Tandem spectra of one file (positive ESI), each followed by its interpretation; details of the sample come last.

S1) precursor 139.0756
High [over 33%]: 98.9848,139.0758 [precursor],95.0498 [C6H7O+],93.0707 [C7H9+],83.0498 [C5H7O+],97.0653 [C6H9O+]. Mid [8 to 33%]: 121.0652 [C8H9O+],121.0288,69.0708 [C5H9+],95.0860 [C7H11+].
Annotation: Likely formula C8H10O2 ([M+H]+, ion C8H11O2+). Confidence 0.96. RT 1022 s.
Chance of each structure for C8H10O2 [M+H]+: 4-Hydroxyphenylethanol, OCCc1ccc(O)cc1, p=0.22; 4-[(1S)-1-hydroxyethyl]phenol, CC(O)c1ccc(O)cc1, p=0.08; OCC(O)c1ccccc1, p=0.04; Anisyl alcohol, COc1ccc(CO)cc1, p=0.04; other, p=0.62

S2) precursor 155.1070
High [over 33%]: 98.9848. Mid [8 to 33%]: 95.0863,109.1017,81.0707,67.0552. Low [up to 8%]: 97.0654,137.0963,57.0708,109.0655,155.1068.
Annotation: Likely formula C9H14O2 ([M+H]+, ion C9H15O2+). Much of the strong signal is not assigned to this ion. RT 1025 s.

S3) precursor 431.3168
High [over 33%]: 413.3060 [C27H41O3+]. Mid [8 to 33%]: 98.9848,395.2974 [C27H39O2+],227.1809 [C17H23+],95.0866 [C7H11+],145.1022 [C11H13+]. Low [up to 8%]: 109.1019 [C8H13+],241.1967 [C18H25+],255.2132 [C19H27+],159.1174 [C12H15+].
Annotation: Tentatively CC(CCCC(CO)C(=O)O)C1CCC2C3C(O)CC4CC(O)CCC4(C)C3CC(O)C12C or a related isomer (C27H46O6, [M+H-2H2O]+). Likely class: Steroids and steroid derivatives. Confidence 0.55. RT 1026 s.
Chance of each structure: CC(CCCC(CO)C(=O)O)C1CCC2C3C(O)CC4CC(O)CCC4(C)C3CC(O)C12C as [M+H-2H2O]+, p=0.07; CC(=CCCC(C)C1CCC2C3C(O)CC4CC(O)CCC4(C)C3CC(O)C12C)C(=O)O as [M+H-H2O]+, p=0.03; other, p=0.90

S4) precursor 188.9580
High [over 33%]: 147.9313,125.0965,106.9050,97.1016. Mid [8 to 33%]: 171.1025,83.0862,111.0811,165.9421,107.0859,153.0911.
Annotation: Reads as inorganic or metal-containing ion. Confidence 0.80. RT 1026 s.

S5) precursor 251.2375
High [over 33%]: 98.9848,95.0862 [C7H11+],81.0707 [C6H9+]. Mid [8 to 33%]: 251.2378 [precursor],109.1017 [C8H13+],97.1019 [C7H13+],123.1173 [C9H15+],121.1018 [C9H13+],69.0708 [C5H9+],59.0500 [C3H7O+].
Annotation: Composition C17H31O+; not identified further. Confidence 1.00. RT 1030 s.

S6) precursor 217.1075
High [over 33%]: 173.0812 [C8H13O4+],155.0705 [C8H11O3+],217.1070 [precursor],111.0446 [C6H7O2+]. Mid [8 to 33%]: 89.0604 [C4H9O2+],69.0706 [C5H9+],111.1173 [C8H15+],129.0549 [C6H9O3+],83.0498 [C5H7O+],101.0602 [C5H9O2+].
Annotation: Tentatively Lactone G (AA-DEG), O=C1CCCCC(=O)OCCOCCO1 (C10H16O5, [M+H]+). Confidence 0.66. RT 1032 s.
Chance of each structure: Lactone G (AA-DEG), O=C1CCCCC(=O)OCCOCCO1 as [M+H]+, p=0.66; bis(2-hydroxyethyl) hexanedioate, O=C(CCCCC(=O)OCCO)OCCO as [M+H-H2O]+, p=0.07; 6-[2-(2-hydroxyethoxy)ethoxy]-6-oxohexanoic acid, O=C(O)CCCCC(=O)OCCOCCO as [M+H-H2O]+, p=0.06; other, p=0.21

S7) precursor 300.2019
High [over 33%]: 89.0604 [C4H9O2+ from *CCOCCO],133.0864 [C6H13O3+ from *CCOCCOCCO]. Mid [8 to 33%]: 95.0861 [C7H11+],283.2644,71.0864 [C5H11+],177.1124. Low [up to 8%]: 283.1746,109.1019 [C8H13+],135.1173 [C10H15+],69.0710 [C5H9+].
Annotation: Likely Hexaethylene glycol, OCCOCCOCCOCCOCCOCCO (C12H26O7, [M+NH4]+). Likely class: Organooxygen compounds. Confidence 0.90. RT 1034 s.
Chance of each structure for C12H26O7 [M+NH4]+: Hexaethylene glycol, OCCOCCOCCOCCOCCOCCO, p=0.90; other, p=0.10

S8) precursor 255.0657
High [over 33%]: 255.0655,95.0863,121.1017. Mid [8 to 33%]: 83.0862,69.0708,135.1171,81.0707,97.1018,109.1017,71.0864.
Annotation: Fragments with one fitting formula: 83.0862 C6H11+, 81.0707 C6H9+, 71.0864 C5H11+, 69.0708 C5H9+. RT 1034 s.

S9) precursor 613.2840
High [over 33%]: 462.2686,337.2534. Mid [8 to 33%]: 319.2433,480.2791,126.0224 [C2H8NO3S+]. Low [up to 8%]: 227.1439 [C16H19O+],463.2704,208.0641,209.1332,227.1802.
Annotation: Tentatively 3-Sulfocholyltaurine, CC(CCC(=O)NCCS(=O)(=O)O)C1CCC2C3C(O)CC4CC(OS(=O)(=O)O)CCC4(C)C3CC(O)C12C or a related isomer (C26H45NO10S2, [M+NH4]+). Likely class: Steroids and steroid derivatives. Confidence 0.52. RT 1034 s.
Chance of each structure for C26H45NO10S2 [M+NH4]+: 3-Sulfocholyltaurine, CC(CCC(=O)NCCS(=O)(=O)O)C1CCC2C3C(O)CC4CC(OS(=O)(=O)O)CCC4(C)C3CC(O)C12C, p=0.28; CC(CCC(=O)NCCS(=O)(=O)O)C1CCC2C3C(OS(=O)(=O)O)CC4CC(O)CCC4(C)C3CC(O)C12C, p=0.14; CC(CCC(=O)NCCS(=O)(=O)O)C1CCC2C3C(O)CC4CC(O)CCC4(C)C3CC(OS(=O)(=O)O)C12C (in silico), p=0.03; other, p=0.55

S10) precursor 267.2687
High [over 33%]: 95.0861 [C7H11+],98.9848,109.1016 [C8H13+],81.0706 [C6H9+],83.0861 [C6H11+],69.0708 [C5H9+]. Mid [8 to 33%]: 97.1019 [C7H13+],67.0550 [C5H7+],57.0707 [C4H9+],123.1172 [C9H15+].
Annotation: A weak lead: FOH 18:2, C18H34O, [M+H]+. Confidence 0.53. RT 1037 s.

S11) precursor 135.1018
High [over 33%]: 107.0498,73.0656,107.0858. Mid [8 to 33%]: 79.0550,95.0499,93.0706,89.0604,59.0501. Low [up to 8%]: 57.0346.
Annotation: Composition C6H15O3+; not identified further. RT 1037 s.

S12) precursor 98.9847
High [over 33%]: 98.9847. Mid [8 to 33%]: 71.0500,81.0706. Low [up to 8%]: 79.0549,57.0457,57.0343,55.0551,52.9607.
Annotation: Not annotated. RT 1038 s.

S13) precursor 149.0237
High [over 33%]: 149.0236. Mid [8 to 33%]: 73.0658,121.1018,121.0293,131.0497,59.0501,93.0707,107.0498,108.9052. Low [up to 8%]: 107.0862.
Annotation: Ion formula probably C8H5O3+. This scan alone may not settle the call. RT 1039 s.

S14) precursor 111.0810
High [over 33%]: 111.0809 [precursor],88.0050,55.0552 [C4H7+],69.0706 [C5H9+]. Mid [8 to 33%]: 93.0704 [C7H9+],97.0099,91.0546,83.0500 [C5H7O+],89.0029. Low [up to 8%]: 93.0343.
Annotation: Likely formula C7H10O ([M+H]+, ion C7H11O+). Confidence 0.82. RT 1040 s.
Chance of each structure for C7H10O [M+H]+: 3-cyclohexene-1-carboxaldehyde, O=CC1CC=CCC1, p=0.19; other, p=0.81

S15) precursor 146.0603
High [over 33%]: 146.0603 [precursor],118.0655 [C8H8N+],123.9647. Low [up to 8%]: 91.0549 [C7H7+],95.0164,56.8889,57.0228,97.8778,51.9683,64.9088.
Annotation: Composition C9H8NO+; not identified further. This scan alone may not settle the call. Confidence 0.98. RT 1041 s.

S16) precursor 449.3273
High [over 33%]: 413.3063 [C27H41O3+]. Mid [8 to 33%]: 95.0861 [C7H11+],241.1953 [C18H25+],121.1019 [C9H13+],145.1014 [C11H13+],159.1164,255.2110 [C19H27+],98.9848. Low [up to 8%]: 249.9790,77.9759.
Annotation: Ion formula probably C27H45O5+. Confidence 0.88. RT 1045 s.

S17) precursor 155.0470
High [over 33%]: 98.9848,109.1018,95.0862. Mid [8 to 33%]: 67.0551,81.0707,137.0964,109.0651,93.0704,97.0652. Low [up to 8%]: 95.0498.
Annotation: Neutral losses: C4H8 to 98.9848. Fragments with one fitting formula: 67.0551 C5H7+. RT 1048 s.

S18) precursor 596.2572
High [over 33%]: 337.2533 [C24H33O+],462.2685,126.0224 [C2H8NO3S+],319.2428 [C24H31+]. Mid [8 to 33%]: 227.1437 [C16H19O+],208.0643 [C7H14NO4S+],209.1331 [C16H17+],227.1790,213.1643 [C16H21+],199.1486 [C15H19+].
Annotation: Tentatively 3-Sulfocholyltaurine, CC(CCC(=O)NCCS(=O)(=O)O)C1CCC2C3C(O)CC4CC(OS(=O)(=O)O)CCC4(C)C3CC(O)C12C or a related isomer (C26H45NO10S2, [M+H]+). Likely class: Steroids and steroid derivatives. Confidence 0.52. RT 1049 s.
Chance of each structure for C26H45NO10S2 [M+H]+: 3-Sulfocholyltaurine, CC(CCC(=O)NCCS(=O)(=O)O)C1CCC2C3C(O)CC4CC(OS(=O)(=O)O)CCC4(C)C3CC(O)C12C, p=0.40; CC(CCC(=O)NCCS(=O)(=O)O)C1CCC2C3C(OS(=O)(=O)O)CC4CC(O)CCC4(C)C3CC(O)C12C, p=0.13; CC(CCC(=O)NCCS(=O)(=O)O)C1CCC2C3C(OS(=O)(=O)O)C(O)C4CC(O)CCC4(C)C3CCC12C, p=0.06; other, p=0.41

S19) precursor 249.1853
High [over 33%]: 249.1853 [precursor],193.1225 [C12H17O2+],189.1645 [C14H21+]. Mid [8 to 33%]: 137.0598 [C8H9O2+],119.0859 [C9H11+],95.0863 [C7H11+],133.1018 [C10H13+],161.0968 [C11H13O+],93.0706 [C7H9+],57.0708 [C4H9+].
Annotation: Likely formula C16H24O2 ([M+H]+, ion C16H25O2+). Confidence 0.85. RT 1050 s.

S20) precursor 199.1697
High [over 33%]: 69.0707 [C5H9+],111.1173 [C8H15+],83.0862 [C6H11+],123.0811. Mid [8 to 33%]: 93.0705 [C7H9+],199.1698 [precursor],121.1020 [C9H13+],97.1021 [C7H13+],57.0708 [C4H9+],55.0551 [C4H7+].
Annotation: Likely formula C12H22O2 ([M+H]+, ion C12H23O2+). Confidence 0.70. RT 1051 s.

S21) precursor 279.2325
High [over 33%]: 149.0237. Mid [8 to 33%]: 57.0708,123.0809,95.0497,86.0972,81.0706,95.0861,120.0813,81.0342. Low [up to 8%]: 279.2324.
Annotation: Fragments with one fitting formula: 95.0861 C7H11+, 95.0497 C6H7O+, 86.0972 C5H12N+, 81.0706 C6H9+, 81.0342 C5H5O+, 57.0708 C4H9+. RT 1052 s.

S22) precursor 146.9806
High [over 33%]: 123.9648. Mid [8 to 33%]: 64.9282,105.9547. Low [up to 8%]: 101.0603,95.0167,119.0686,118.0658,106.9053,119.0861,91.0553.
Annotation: Reads as inorganic or metal-containing ion. Confidence 0.80. RT 1052 s.

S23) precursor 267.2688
High [over 33%]: 95.0862 [C7H11+],109.1017 [C8H13+],81.0706 [C6H9+],83.0862 [C6H11+],69.0707 [C5H9+]. Mid [8 to 33%]: 98.9849,97.1018 [C7H13+],67.0551 [C5H7+],123.1174 [C9H15+],137.1326 [C10H17+].
Annotation: A weak lead: FOH 18:2, C18H34O, [M+H]+. Confidence 0.53. RT 1053 s.

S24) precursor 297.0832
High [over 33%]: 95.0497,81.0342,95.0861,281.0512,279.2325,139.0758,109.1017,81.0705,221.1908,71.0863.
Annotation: Fragments with one fitting formula: 95.0861 C7H11+, 95.0497 C6H7O+, 81.0705 C6H9+, 81.0342 C5H5O+, 71.0863 C5H11+. RT 1054 s.

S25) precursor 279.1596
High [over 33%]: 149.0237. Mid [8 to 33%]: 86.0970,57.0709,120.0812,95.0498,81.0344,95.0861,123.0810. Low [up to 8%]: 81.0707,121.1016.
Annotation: Fragments with one fitting formula: 123.0810 C8H11O+, 120.0812 C8H10N+, 95.0861 C7H11+, 95.0498 C6H7O+, 86.0970 C5H12N+, 81.0707 C6H9+, 81.0344 C5H5O+, 57.0709 C4H9+. Often a marker: 86.0970 (leucine or isoleucine immonium); isomers are possible. RT 1055 s.

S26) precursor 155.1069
High [over 33%]: 98.9848,95.0861 [C7H11+],109.1018 [C8H13+]. Mid [8 to 33%]: 81.0705 [C6H9+],67.0551 [C5H7+],137.0964 [C9H13O+],97.0653 [C6H9O+],109.0653 [C7H9O+],155.1070 [precursor],93.0706 [C7H9+].
Annotation: Likely formula C9H14O2 ([M+H]+, ion C9H15O2+). Confidence 0.86. RT 1057 s.

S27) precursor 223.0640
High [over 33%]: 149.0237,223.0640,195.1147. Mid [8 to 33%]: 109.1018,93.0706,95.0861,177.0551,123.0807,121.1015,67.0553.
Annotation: Fragments with one fitting formula: 95.0861 C7H11+, 93.0706 C7H9+, 67.0553 C5H7+. RT 1060 s.

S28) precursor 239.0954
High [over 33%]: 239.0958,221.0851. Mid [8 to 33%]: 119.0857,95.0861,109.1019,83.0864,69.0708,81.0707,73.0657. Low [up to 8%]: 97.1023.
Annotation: Likely magnesium adduct ion: MgC11H19O2S+. Possibly formed in the source. Confidence 0.96. RT 1062 s.

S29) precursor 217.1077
High [over 33%]: 173.0814 [C8H13O4+],155.0706 [C8H11O3+],217.1071 [precursor],111.0447 [C6H7O2+]. Mid [8 to 33%]: 89.0603 [C4H9O2+],129.0550 [C6H9O3+],101.0602 [C5H9O2+],69.0706 [C5H9+]. Low [up to 8%]: 111.1174 [C8H15+],83.0499 [C5H7O+].
Annotation: Tentatively Lactone G (AA-DEG), O=C1CCCCC(=O)OCCOCCO1 (C10H16O5, [M+H]+). Confidence 0.61. RT 1064 s.
Chance of each structure for C10H16O5 [M+H]+: Lactone G (AA-DEG), O=C1CCCCC(=O)OCCOCCO1, p=0.61; other, p=0.39

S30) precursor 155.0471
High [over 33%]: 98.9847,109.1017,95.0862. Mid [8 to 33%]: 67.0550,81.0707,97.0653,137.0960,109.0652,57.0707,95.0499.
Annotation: Neutral losses: C4H8 to 98.9847, H3PO4 to 57.0707. Fragments with one fitting formula: 67.0550 C5H7+, 57.0707 C4H9+. RT 1064 s.

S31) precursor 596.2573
High [over 33%]: 337.2533 [C24H33O+],462.2687,126.0224 [C2H8NO3S+],319.2429 [C24H31+]. Mid [8 to 33%]: 227.1437 [C16H19O+],209.1329 [C16H17+],208.0644 [C7H14NO4S+],213.1643 [C16H21+],227.1788,199.1486 [C15H19+].
Annotation: Tentatively 3-Sulfocholyltaurine, CC(CCC(=O)NCCS(=O)(=O)O)C1CCC2C3C(O)CC4CC(OS(=O)(=O)O)CCC4(C)C3CC(O)C12C or a related isomer (C26H45NO10S2, [M+H]+). Likely class: Steroids and steroid derivatives. Confidence 0.52. RT 1065 s.
Chance of each structure for C26H45NO10S2 [M+H]+: 3-Sulfocholyltaurine, CC(CCC(=O)NCCS(=O)(=O)O)C1CCC2C3C(O)CC4CC(OS(=O)(=O)O)CCC4(C)C3CC(O)C12C, p=0.40; CC(CCC(=O)NCCS(=O)(=O)O)C1CCC2C3C(OS(=O)(=O)O)CC4CC(O)CCC4(C)C3CC(O)C12C, p=0.13; CC(CCC(=O)NCCS(=O)(=O)O)C1CCC2C3C(OS(=O)(=O)O)C(O)C4CC(O)CCC4(C)C3CCC12C, p=0.06; other, p=0.41

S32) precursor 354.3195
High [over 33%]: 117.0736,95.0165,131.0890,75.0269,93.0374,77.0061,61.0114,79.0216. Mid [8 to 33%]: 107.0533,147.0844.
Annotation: Not annotated. RT 1065 s.

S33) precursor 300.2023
High [over 33%]: 89.0604 [C4H9O2+ from *CCOCCO],133.0861 [C6H13O3+ from *CCOCCOCCO]. Mid [8 to 33%]: 95.0863 [C7H11+],283.2633,109.1019 [C8H13+],81.0706 [C6H9+]. Low [up to 8%]: 123.1170 [C9H15+],97.1019 [C7H13+],283.1761 [C12H27O7+],135.1172 [C10H15+].
Annotation: Likely Hexaethylene glycol, OCCOCCOCCOCCOCCOCCO (C12H26O7, [M+NH4]+). Likely class: Organooxygen compounds. Confidence 0.89. RT 1066 s.
Chance of each structure for C12H26O7 [M+NH4]+: Hexaethylene glycol, OCCOCCOCCOCCOCCOCCO, p=0.89; other, p=0.11

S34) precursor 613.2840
High [over 33%]: 462.2687,337.2534. Mid [8 to 33%]: 319.2428,126.0224 [C2H8NO3S+],480.2799. Low [up to 8%]: 227.1442 [C16H19O+],463.2724,208.0644 [C7H14NO4S+],209.1329,241.1958.
Annotation: Tentatively 3-Sulfocholyltaurine, CC(CCC(=O)NCCS(=O)(=O)O)C1CCC2C3C(O)CC4CC(OS(=O)(=O)O)CCC4(C)C3CC(O)C12C or a related isomer (C26H45NO10S2, [M+NH4]+). Likely class: Steroids and steroid derivatives. Confidence 0.52. RT 1066 s.
Chance of each structure for C26H45NO10S2 [M+NH4]+: 3-Sulfocholyltaurine, CC(CCC(=O)NCCS(=O)(=O)O)C1CCC2C3C(O)CC4CC(OS(=O)(=O)O)CCC4(C)C3CC(O)C12C, p=0.28; CC(CCC(=O)NCCS(=O)(=O)O)C1CCC2C3C(OS(=O)(=O)O)CC4CC(O)CCC4(C)C3CC(O)C12C, p=0.14; CC(CCC(=O)NCCS(=O)(=O)O)C1CCC2C3C(O)CC4CC(O)CCC4(C)C3CC(OS(=O)(=O)O)C12C (in silico), p=0.03; other, p=0.55

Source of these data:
Source: Mus musculus
Acquired on: Q-Exactive
Study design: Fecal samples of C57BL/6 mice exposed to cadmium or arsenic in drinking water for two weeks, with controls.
Method: nanoLC Q-Exactive positive DDA
Medium: drinking water
Time: 2 weeks exposure
Strain: C57BL/6
Material: feces
Dataset: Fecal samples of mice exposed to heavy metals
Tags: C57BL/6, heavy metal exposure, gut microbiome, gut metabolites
